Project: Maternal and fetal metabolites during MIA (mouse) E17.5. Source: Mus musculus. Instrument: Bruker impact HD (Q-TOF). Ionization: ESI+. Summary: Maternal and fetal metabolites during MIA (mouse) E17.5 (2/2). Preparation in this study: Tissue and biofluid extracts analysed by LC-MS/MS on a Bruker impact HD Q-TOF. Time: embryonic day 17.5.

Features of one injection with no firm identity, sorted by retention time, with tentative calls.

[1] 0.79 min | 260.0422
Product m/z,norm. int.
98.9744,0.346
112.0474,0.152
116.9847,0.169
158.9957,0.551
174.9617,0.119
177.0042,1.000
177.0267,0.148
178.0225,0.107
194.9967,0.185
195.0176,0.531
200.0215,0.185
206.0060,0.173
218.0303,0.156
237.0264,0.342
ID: Reads as calcium adduct ion (CaC8H14NO6+). A better scan would help confirm this.

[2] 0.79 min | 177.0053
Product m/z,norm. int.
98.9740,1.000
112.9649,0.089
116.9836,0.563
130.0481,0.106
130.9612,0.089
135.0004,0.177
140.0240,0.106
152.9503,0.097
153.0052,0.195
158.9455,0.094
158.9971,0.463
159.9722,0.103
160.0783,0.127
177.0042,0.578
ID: Reads as inorganic or metal-containing ion.

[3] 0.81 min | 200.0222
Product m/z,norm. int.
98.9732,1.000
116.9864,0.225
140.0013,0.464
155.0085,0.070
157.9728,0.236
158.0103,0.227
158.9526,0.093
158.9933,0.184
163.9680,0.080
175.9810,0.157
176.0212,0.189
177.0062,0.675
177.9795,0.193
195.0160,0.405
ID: Reads as calcium adduct ion (CaC6H10NO4+).

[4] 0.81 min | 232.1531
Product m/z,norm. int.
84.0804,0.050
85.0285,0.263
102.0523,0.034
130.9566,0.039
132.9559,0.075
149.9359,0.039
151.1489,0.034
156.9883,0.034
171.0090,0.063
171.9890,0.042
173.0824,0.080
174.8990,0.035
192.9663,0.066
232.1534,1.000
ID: Best ion formula, uncertain: C11H22NO4+.

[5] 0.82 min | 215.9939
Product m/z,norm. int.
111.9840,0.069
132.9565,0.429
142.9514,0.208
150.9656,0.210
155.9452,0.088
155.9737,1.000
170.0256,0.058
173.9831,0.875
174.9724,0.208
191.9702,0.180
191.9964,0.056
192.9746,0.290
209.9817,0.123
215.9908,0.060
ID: Reads as inorganic or metal-containing ion.

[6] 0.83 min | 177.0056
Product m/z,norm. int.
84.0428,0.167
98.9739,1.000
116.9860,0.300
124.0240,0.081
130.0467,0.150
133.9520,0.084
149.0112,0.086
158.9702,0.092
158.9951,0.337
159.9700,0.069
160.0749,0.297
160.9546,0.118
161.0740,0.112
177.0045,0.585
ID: Reads as inorganic or metal-containing ion. A better scan would help confirm this.

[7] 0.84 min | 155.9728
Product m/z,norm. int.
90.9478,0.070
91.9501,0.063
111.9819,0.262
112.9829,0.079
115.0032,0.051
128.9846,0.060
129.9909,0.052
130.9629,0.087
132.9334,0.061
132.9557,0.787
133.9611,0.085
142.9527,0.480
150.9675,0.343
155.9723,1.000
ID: Reads as inorganic or metal-containing ion.

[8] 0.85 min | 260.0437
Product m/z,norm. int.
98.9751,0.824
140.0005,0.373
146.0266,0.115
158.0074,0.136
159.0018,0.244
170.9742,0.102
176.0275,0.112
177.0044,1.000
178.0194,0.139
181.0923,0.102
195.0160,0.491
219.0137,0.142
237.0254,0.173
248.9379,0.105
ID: Reads as calcium adduct ion (CaC8H14NO6+). A better scan would help confirm this.
